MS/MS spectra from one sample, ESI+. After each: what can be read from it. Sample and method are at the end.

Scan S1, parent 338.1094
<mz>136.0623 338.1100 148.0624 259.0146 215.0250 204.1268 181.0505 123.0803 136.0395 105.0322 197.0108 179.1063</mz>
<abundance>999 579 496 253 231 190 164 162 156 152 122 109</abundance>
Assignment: Ion formula probably C18H18NaO5+. What was isolated is the M+1 isotope of that ion. Elutes at 193 s.

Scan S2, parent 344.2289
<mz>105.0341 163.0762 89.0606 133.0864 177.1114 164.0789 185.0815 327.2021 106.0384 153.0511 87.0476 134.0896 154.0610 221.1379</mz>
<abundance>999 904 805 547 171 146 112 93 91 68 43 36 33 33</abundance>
<label>"C7H5O+" "C10H11O2+" "C4H9O2+ from *CCOCCO" "C6H13O3+ from *CCOCCOCCO" "C8H17O4+ from *CCOCCOCCOCCO" "" "C9H13O4+" "C14H31O8+" "" "" "" "" "" ""</label>
Assignment: [M+NH4]+ of C14H30O8, probably heptaethylene glycol, OCCOCCOCCOCCOCCOCCOCCO. Class: Organooxygen compounds. Estimated probability 0.89. Elutes at 156 s.
Ranked candidates for C14H30O8 [M+NH4]+: heptaethylene glycol, OCCOCCOCCOCCOCCOCCOCCO, p=0.89; none of these, p=0.11

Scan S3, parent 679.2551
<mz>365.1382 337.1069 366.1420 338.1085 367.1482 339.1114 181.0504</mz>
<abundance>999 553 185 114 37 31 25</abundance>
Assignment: Formula candidates: C40H39O10+ (score 0.21, explains 97%). Elutes at 177 s.

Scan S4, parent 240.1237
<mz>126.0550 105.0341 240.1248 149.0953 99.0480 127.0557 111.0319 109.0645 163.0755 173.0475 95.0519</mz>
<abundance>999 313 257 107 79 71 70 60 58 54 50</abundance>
<label>"C6H8NO2+" "C7H5O+" "C12H18NO4+ (precursor)" "C10H13O+" "" "" "" "C7H9O+" "C10H11O2+" "" ""</label>
Assignment: Ion C12H18NO4+, likely [M+H]+ of C12H17NO4; structure open. Estimated probability 0.74. Elutes at 169 s.

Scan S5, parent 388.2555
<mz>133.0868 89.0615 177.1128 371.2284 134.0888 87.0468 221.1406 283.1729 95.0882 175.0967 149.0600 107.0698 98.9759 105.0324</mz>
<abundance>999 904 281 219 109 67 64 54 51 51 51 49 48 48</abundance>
<label>"C6H13O3+ from *CCOCCOCCO" "C4H9O2+ from *CCOCCO" "C8H17O4+ from *CCOCCOCCOCCO" "C16H35O9+" "" "" "" "C12H27O7+ from *OCCOCCOCCOCCOCCOCCO" "" "C8H15O4+" "C9H9O2+" "C4H11O3+ from *OCCOCCO" "" "C7H5O+"</label>
Assignment: [M+NH4]+ of C16H34O9, probably Octaethylene glycol, OCCOCCOCCOCCOCCOCCOCCOCCO. Class: Organooxygen compounds. Estimated probability 0.88. Elutes at 169 s.
Ranked candidates for C16H34O9 [M+NH4]+: Octaethylene glycol, OCCOCCOCCOCCOCCOCCOCCOCCO, p=0.88; none of these, p=0.12

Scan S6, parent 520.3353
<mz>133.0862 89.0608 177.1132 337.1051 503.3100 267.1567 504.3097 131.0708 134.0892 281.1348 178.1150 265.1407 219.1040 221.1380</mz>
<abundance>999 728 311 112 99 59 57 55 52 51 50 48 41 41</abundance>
<label>"C6H13O3+ from *CCOCCOCCO" "C4H9O2+ from *CCOCCO" "C8H17O4+ from *CCOCCOCCOCCO" "" "C22H47O12+" "C15H23O4+" "" "C6H11O3+" "" "" "" "C15H21O4+" "" "C10H21O5+ from *CCOCCOCCOCCOCCO"</label>
Assignment: [M+NH4]+ of C22H46O12, probably undecaethylene glycol, OCCOCCOCCOCCOCCOCCOCCOCCOCCOCCOCCO. Class: Organooxygen compounds. Estimated probability 0.82. Elutes at 193 s.
Ranked candidates for C22H46O12 [M+NH4]+: undecaethylene glycol, OCCOCCOCCOCCOCCOCCOCCOCCOCCOCCOCCO, p=0.82; none of these, p=0.18

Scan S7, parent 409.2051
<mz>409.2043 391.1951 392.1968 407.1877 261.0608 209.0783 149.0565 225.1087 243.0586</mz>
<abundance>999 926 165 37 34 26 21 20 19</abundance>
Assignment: Neutral losses: H2O to 391.1951. Formula candidates: C23H26FN4O2+ (score 0.68, explains 89%). If right, neutral C23H25FN4O2, [M+H]+. Elutes at 161 s.

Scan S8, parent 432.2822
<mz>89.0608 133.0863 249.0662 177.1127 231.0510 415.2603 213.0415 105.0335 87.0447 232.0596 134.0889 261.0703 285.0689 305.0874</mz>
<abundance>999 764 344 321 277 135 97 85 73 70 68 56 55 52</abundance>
<label>"C4H9O2+ from *CCOCCO" "C6H13O3+ from *CCOCCOCCO" "" "C8H17O4+ from *CCOCCOCCOCCO" "" "" "" "C7H5O+" "C4H7O2+" "" "" "" "" ""</label>
Assignment: [M+NH4]+ of C18H38O10, probably Nonaethylene glycol, OCCOCCOCCOCCOCCOCCOCCOCCOCCO. Class: Organooxygen compounds. Estimated probability 0.86. Elutes at 180 s.
Ranked candidates for C18H38O10 [M+NH4]+: Nonaethylene glycol, OCCOCCOCCOCCOCCOCCOCCOCCOCCO, p=0.86; none of these, p=0.14

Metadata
Species: Homo sapiens
Instrument: maXis
Preparation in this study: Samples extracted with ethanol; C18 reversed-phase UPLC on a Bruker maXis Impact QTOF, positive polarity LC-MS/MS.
Clinical group: healthy late preterm infant
Method: C18 RP-UPLC maXis Impact positive mode
Material: oral cavity swab
Keywords: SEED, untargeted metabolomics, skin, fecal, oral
